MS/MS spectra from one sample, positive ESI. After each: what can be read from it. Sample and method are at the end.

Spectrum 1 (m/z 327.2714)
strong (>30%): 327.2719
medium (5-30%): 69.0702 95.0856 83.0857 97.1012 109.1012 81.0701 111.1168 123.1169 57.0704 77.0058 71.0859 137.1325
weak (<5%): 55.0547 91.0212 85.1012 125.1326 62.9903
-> By mass alone: 137.1325 C10H17+, 125.1326 C9H17+, 123.1169 C9H15+, 111.1168 C8H15+, 109.1012 C8H13+, 97.1012 C7H13+, 95.0856 C7H11+, 85.1012 C6H13+, 83.0857 C6H11+, 81.0701 C6H9+, 71.0859 C5H11+, 69.0702 C5H9+, 57.0704 C4H9+, 55.0547 C4H7+. Ranked ion formulas (unconfirmed): C20H39OS+ (100% of fragment height). Retention time: 329 s.

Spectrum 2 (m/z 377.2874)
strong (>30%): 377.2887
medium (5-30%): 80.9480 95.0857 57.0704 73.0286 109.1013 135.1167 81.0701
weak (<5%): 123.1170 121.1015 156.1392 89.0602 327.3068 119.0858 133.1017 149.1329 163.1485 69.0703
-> By mass alone: 163.1485 C12H19+, 149.1329 C11H17+, 135.1167 C10H15+, 133.1017 C10H13+, 123.1170 C9H15+, 121.1015 C9H13+, 119.0858 C9H11+, 109.1013 C8H13+, 95.0857 C7H11+, 89.0602 C4H9O2+, 81.0701 C6H9+, 73.0286 C3H5O2+, 69.0703 C5H9+, 57.0704 C4H9+. Possible markers: 89.0602 (polyethylene glycol unit). Retention time: 335 s.

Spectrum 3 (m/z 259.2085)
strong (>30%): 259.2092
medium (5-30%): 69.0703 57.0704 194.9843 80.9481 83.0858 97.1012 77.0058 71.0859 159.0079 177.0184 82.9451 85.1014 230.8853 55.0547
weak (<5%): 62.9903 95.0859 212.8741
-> By mass alone: 97.1012 C7H13+, 85.1014 C6H13+, 83.0858 C6H11+, 71.0859 C5H11+, 69.0703 C5H9+, 57.0704 C4H9+, 55.0547 C4H7+. Retention time: 339 s.

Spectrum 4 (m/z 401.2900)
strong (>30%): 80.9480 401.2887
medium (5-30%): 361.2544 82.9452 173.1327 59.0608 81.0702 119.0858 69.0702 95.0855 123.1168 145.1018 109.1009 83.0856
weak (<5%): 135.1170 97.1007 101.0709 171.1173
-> The ion is C22H41O6+. A better scan would help confirm this. Some main peaks are unassigned, so the spectrum may be mixed. Retention time: 334 s.

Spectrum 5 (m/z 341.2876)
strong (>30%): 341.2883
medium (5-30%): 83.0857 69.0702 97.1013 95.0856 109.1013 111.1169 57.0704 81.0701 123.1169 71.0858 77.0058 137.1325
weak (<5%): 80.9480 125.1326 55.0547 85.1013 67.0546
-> By mass alone: 137.1325 C10H17+, 125.1326 C9H17+, 123.1169 C9H15+, 111.1169 C8H15+, 109.1013 C8H13+, 97.1013 C7H13+, 95.0856 C7H11+, 85.1013 C6H13+, 83.0857 C6H11+, 81.0701 C6H9+, 71.0858 C5H11+, 69.0702 C5H9+, 67.0546 C5H7+, 57.0704 C4H9+, 55.0547 C4H7+. Ranked ion formulas (unconfirmed): C21H41OS+ (96% of fragment height). Retention time: 337 s.

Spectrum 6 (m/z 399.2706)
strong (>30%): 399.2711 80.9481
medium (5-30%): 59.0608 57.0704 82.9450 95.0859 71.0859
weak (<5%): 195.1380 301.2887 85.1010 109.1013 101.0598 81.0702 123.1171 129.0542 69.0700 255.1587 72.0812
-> By mass alone: 129.0542 C6H9O3+, 123.1171 C9H15+, 109.1013 C8H13+, 101.0598 C5H9O2+, 95.0859 C7H11+, 85.1010 C6H13+, 81.0702 C6H9+, 72.0812 C4H10N+, 71.0859 C5H11+, 69.0700 C5H9+, 59.0608 C2H7N2+, 57.0704 C4H9+. Retention time: 337 s.

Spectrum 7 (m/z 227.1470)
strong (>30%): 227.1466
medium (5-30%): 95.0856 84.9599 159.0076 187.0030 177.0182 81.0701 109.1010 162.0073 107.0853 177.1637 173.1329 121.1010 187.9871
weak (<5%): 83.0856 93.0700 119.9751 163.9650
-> Best ion formula, uncertain: C13H23OS+. The call may need more than this one scan. Retention time: 334 s.

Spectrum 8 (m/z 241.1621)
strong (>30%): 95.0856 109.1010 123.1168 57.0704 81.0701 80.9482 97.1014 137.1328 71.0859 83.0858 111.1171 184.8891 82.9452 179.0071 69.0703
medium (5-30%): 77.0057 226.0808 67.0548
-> Best ion formula, uncertain: C14H25OS+. Retention time: 329 s.
Fragment ions: 57.0704 = C4H9+ (loss of C10H16OS); 67.0548 = C5H7+ (loss of C9H18OS); 69.0703 = C5H9+ (loss of C9H16OS); 71.0859 = C5H11+ (loss of C9H14OS); 77.0057 = C2H5OS+ (loss of C12H20); 81.0701 = C6H9+ (loss of C8H16OS); 83.0858 = C6H11+ (loss of C8H14OS); 95.0856 = C7H11+ (loss of C7H14OS); 97.1014 = C7H13+ (loss of C7H12OS); 109.1010 = C8H13+ (loss of C6H12OS); 111.1171 = C8H15+ (loss of C6H10OS); 123.1168 = C9H15+ (loss of C5H10OS); 137.1328 = C10H17+ (loss of C4H8OS)

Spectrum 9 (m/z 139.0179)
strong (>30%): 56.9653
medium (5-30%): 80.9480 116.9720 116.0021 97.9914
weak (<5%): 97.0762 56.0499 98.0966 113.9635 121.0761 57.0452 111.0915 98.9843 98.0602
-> Reads as inorganic or metal-containing ion. Retention time: 329 s.

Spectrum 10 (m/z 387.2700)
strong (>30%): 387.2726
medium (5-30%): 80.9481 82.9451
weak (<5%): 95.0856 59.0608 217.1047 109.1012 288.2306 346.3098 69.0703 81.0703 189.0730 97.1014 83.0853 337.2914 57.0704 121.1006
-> By mass alone: 109.1012 C8H13+, 97.1014 C7H13+, 95.0856 C7H11+, 83.0853 C6H11+, 81.0703 C6H9+, 69.0703 C5H9+, 59.0608 C2H7N2+, 57.0704 C4H9+. Retention time: 342 s.

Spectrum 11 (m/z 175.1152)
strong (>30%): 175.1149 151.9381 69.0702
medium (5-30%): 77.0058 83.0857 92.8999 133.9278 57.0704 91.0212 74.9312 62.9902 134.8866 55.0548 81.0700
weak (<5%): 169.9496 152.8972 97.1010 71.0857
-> Best ion formula, uncertain: C9H19OS+. Retention time: 331 s.
Fragment ions: 55.0548 = C4H7+ (loss of C5H12OS); 57.0704 = C4H9+ (loss of C5H10OS); 62.9902 = CH3OS+ (loss of C8H16); 69.0702 = C5H9+ (loss of C4H10OS); 71.0857 = C5H11+ (loss of C4H8OS); 77.0058 = C2H5OS+ (loss of C7H14); 81.0700 = C6H9+ (loss of C3H10OS); 83.0857 = C6H11+ (loss of C3H8OS); 91.0212 = C3H7OS+ (loss of C6H12); 97.1010 = C7H13+ (loss of C2H6OS); 175.1149 = precursor
Possible structures for C9H18OS [M+H]+ (probability): CCCCCCCCC=S=O (in silico): 13%; not listed: 87%

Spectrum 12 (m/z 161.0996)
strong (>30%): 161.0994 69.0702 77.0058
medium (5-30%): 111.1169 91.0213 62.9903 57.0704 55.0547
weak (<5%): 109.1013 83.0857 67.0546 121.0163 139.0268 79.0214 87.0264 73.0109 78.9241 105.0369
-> Ion C8H17OS+, likely [M+H]+ of C8H16OS; structure open. Retention time: 336 s.
Fragment ions: 55.0547 = C4H7+ (loss of C4H10OS); 57.0704 = C4H9+ (loss of C4H8OS); 62.9903 = CH3OS+ (loss of C7H14); 67.0546 = C5H7+ (loss of C3H10OS); 69.0702 = C5H9+ (loss of C3H8OS); 73.0109 = C3H5S+ (loss of C5H12O); 77.0058 = C2H5OS+ (loss of C6H12); 79.0214 = C2H7OS+ (loss of C6H10); 83.0857 = C6H11+ (loss of C2H6OS); 87.0264 = C4H7S+ (loss of C4H10O); 91.0213 = C3H7OS+ (loss of C5H10); 105.0369 = C4H9OS+ (loss of C4H8); 109.1013 = C8H13+ (loss of H4OS); 111.1169 = C8H15+ (loss of H2OS); 161.0994 = precursor
Possible structures for C8H16OS [M+H]+ (probability): 1-sulfinyloctane, CCCCCCCC=S=O: 22%; 3-butyl-1-oxido-2,3,4,5-tetrahydrothiophen-1-ium, CCCCC1CC[S+]([O-])C1: 4%; 2,4,6-trimethylthiane 1-oxide, CC1CC(C)S(=O)C(C)C1: 4%; not listed: 70%

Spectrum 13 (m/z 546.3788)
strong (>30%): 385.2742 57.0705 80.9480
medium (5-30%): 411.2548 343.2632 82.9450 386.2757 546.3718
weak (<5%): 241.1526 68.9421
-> Ion C32H52NO6+, likely [M+NH4]+ of C32H48O6; structure open. Retention time: 335 s.
Fragment ions: 57.0705 = C4H9+; 343.2632 = C23H35O2+; 385.2742 = C25H37O3+ (loss of C7H15NO3)

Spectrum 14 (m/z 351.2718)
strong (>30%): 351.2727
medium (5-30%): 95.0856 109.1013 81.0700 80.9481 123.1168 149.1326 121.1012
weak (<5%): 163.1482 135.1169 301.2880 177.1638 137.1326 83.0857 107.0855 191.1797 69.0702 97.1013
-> By mass alone: 163.1482 C12H19+, 149.1326 C11H17+, 137.1326 C10H17+, 135.1169 C10H15+, 123.1168 C9H15+, 121.1012 C9H13+, 109.1013 C8H13+, 107.0855 C8H11+, 97.1013 C7H13+, 95.0856 C7H11+, 83.0857 C6H11+, 81.0700 C6H9+, 69.0702 C5H9+. Ranked ion formulas (unconfirmed): C22H39OS+ (89% of fragment height). Retention time: 329 s.

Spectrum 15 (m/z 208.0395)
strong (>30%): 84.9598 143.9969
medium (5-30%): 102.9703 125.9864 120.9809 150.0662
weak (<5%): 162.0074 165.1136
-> Likely calcium adduct ion: CaC7H10N3O2+. Retention time: 334 s.

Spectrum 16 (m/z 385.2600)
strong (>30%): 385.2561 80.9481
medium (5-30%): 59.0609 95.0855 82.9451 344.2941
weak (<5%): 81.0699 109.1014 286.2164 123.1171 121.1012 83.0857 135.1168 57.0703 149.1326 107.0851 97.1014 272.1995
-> By mass alone: 149.1326 C11H17+, 135.1168 C10H15+, 123.1171 C9H15+, 121.1012 C9H13+, 109.1014 C8H13+, 107.0851 C8H11+, 97.1014 C7H13+, 95.0855 C7H11+, 83.0857 C6H11+, 81.0699 C6H9+, 59.0609 C2H7N2+, 57.0703 C4H9+. Retention time: 331 s.

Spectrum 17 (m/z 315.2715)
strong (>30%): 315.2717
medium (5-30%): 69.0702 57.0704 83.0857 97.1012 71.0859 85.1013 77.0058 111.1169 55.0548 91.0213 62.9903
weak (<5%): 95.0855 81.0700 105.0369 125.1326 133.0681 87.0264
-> By mass alone: 125.1326 C9H17+, 111.1169 C8H15+, 97.1012 C7H13+, 95.0855 C7H11+, 85.1013 C6H13+, 83.0857 C6H11+, 81.0700 C6H9+, 71.0859 C5H11+, 69.0702 C5H9+, 57.0704 C4H9+, 55.0548 C4H7+. Ranked ion formulas (unconfirmed): C19H39OS+ (100% of fragment height). Retention time: 329 s.

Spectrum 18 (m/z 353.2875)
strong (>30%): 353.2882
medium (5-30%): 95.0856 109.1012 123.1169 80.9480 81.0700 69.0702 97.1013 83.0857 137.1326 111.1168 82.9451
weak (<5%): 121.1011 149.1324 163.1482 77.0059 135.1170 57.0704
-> By mass alone: 163.1482 C12H19+, 149.1324 C11H17+, 137.1326 C10H17+, 135.1170 C10H15+, 123.1169 C9H15+, 121.1011 C9H13+, 111.1168 C8H15+, 109.1012 C8H13+, 97.1013 C7H13+, 95.0856 C7H11+, 83.0857 C6H11+, 81.0700 C6H9+, 69.0702 C5H9+, 57.0704 C4H9+. Retention time: 339 s.

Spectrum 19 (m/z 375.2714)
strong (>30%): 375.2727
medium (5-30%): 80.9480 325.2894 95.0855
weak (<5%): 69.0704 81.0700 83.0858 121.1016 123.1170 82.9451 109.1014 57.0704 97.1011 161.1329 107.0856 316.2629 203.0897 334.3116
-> By mass alone: 161.1329 C12H17+, 123.1170 C9H15+, 121.1016 C9H13+, 109.1014 C8H13+, 107.0856 C8H11+, 97.1011 C7H13+, 95.0855 C7H11+, 83.0858 C6H11+, 81.0700 C6H9+, 69.0704 C5H9+. Retention time: 337 s.

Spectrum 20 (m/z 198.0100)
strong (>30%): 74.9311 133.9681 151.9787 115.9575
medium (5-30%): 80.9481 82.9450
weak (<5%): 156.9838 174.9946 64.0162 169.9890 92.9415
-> Reads as inorganic or metal-containing ion. Retention time: 344 s.

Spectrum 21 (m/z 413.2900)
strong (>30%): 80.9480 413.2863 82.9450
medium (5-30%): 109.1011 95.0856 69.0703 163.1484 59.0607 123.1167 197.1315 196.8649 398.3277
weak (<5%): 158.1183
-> By mass alone: 163.1484 C12H19+, 123.1167 C9H15+, 109.1011 C8H13+, 95.0856 C7H11+, 69.0703 C5H9+, 59.0607 C2H7N2+. Retention time: 338 s.

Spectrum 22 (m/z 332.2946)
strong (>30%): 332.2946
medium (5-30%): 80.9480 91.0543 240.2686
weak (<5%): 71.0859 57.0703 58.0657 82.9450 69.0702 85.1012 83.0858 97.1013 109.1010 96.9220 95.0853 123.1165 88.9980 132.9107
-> Best ion formula, uncertain: C22H38NO+. Retention time: 340 s.
Fragment ions: 57.0703 = C4H9+; 58.0657 = C3H8N+; 69.0702 = C5H9+; 71.0859 = C5H11+; 83.0858 = C6H11+; 85.1012 = C6H13+; 91.0543 = C7H7+; 97.1013 = C7H13+; 109.1010 = C8H13+; 240.2686 = C16H34N+ (loss of C6H4O); 332.2946 = precursor

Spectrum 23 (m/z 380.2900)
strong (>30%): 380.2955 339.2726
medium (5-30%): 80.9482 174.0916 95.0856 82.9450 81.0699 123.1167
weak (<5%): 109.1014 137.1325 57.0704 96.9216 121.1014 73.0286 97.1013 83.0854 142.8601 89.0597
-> By mass alone: 137.1325 C10H17+, 123.1167 C9H15+, 121.1014 C9H13+, 109.1014 C8H13+, 97.1013 C7H13+, 95.0856 C7H11+, 89.0597 C4H9O2+, 83.0854 C6H11+, 81.0699 C6H9+, 73.0286 C3H5O2+, 57.0704 C4H9+. Retention time: 336 s.

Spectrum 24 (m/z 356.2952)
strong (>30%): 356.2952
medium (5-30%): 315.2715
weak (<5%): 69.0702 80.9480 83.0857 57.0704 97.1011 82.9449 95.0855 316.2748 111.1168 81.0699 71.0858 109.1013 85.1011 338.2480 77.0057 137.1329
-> By mass alone: 111.1168 C8H15+, 109.1013 C8H13+, 97.1011 C7H13+, 95.0855 C7H11+, 85.1011 C6H13+, 83.0857 C6H11+, 81.0699 C6H9+, 71.0858 C5H11+, 69.0702 C5H9+, 57.0704 C4H9+. Retention time: 330 s.

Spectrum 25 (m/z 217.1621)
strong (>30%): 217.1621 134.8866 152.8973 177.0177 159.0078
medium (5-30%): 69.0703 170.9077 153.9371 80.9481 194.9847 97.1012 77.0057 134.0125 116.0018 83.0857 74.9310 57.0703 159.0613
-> The ion is C12H25OS+. A better scan would help confirm this. Some main peaks are unassigned, so the spectrum may be mixed. Retention time: 343 s.

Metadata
Source given for the study: environmental samples
Acquired on: Q Exactive
Study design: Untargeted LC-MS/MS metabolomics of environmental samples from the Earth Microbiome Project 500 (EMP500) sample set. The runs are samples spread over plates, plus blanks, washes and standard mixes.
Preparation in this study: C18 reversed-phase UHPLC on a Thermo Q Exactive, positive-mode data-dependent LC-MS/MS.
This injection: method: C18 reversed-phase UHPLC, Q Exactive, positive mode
Project: EMP 500 Metabolomics
Accession: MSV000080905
